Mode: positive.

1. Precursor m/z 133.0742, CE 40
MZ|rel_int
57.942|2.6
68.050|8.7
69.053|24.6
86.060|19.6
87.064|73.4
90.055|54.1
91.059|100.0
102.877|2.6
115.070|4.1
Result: By mass alone: 90.055 C3H8NO2+, 86.060 C4H8NO+, 68.050 C4H6N+. No confident formula. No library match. The spectrum may be mixed. Retention 8.7 min.

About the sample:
Instrument: Thermo Q Exactive HF-X Orbitrap
Run type: pooled QC
Method: positive ion data-dependent MS/MS
Sample metadata: material: Blood (serum); chromatography: HILIC; SeQuant ZIC- pHILIC (150 x 2.1mm,5um)
Study: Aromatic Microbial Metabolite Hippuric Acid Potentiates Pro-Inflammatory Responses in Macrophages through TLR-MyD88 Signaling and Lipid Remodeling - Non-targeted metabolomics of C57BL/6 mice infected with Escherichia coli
